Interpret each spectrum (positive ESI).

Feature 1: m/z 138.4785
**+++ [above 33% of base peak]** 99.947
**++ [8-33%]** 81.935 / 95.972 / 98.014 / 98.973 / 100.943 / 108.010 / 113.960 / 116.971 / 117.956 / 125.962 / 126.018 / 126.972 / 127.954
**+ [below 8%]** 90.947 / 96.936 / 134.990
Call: Likely inorganic or metal-containing ion. This scan alone may not settle the call. Observed at 14.0 min.

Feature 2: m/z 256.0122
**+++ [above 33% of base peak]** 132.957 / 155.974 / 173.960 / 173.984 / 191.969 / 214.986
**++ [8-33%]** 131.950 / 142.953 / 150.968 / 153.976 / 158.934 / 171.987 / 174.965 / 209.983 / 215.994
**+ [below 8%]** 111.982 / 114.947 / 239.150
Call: Likely inorganic or metal-containing ion. Observed at 14.1 min.

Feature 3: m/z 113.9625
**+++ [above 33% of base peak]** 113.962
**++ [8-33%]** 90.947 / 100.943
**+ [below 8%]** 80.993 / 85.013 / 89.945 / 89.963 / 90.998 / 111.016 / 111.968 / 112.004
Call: Likely inorganic or metal-containing ion. Observed at 14.1 min.

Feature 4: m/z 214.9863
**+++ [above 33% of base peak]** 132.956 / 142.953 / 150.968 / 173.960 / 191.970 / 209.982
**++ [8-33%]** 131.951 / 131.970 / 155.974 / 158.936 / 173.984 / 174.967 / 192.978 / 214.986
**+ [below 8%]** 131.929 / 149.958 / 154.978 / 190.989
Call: Likely inorganic or metal-containing ion. Observed at 14.1 min.

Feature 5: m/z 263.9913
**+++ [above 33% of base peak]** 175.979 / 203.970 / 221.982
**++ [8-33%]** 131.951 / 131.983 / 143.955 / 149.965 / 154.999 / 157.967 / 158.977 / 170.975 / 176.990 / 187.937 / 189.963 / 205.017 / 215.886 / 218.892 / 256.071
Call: Precursor loses C2H4O2 to 203.970. Observed at 14.1 min.

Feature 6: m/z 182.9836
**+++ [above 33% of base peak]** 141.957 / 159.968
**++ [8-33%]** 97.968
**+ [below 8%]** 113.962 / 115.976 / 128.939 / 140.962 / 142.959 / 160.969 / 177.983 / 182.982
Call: Likely inorganic or metal-containing ion. Observed at 14.2 min.

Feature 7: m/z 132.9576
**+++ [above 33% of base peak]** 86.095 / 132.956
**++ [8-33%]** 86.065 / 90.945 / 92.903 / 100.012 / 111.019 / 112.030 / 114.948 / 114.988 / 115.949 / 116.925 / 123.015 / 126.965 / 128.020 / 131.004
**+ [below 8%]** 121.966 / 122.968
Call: Likely iron adduct ion: FeC2H5O3+. This scan alone may not settle the call. Observed at 14.2 min.

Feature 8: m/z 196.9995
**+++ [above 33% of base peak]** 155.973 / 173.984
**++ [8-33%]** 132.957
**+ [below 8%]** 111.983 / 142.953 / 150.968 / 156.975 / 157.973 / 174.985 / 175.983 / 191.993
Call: Likely inorganic or metal-containing ion. Observed at 14.3 min.

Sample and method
Organism: Mus musculus
Mass spectrometer: maXis
Study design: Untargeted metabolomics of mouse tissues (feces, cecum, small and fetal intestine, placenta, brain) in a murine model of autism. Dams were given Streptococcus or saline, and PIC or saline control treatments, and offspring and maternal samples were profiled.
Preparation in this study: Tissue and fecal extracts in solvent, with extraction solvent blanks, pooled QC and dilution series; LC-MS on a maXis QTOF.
Study: CalTech murine model autism study
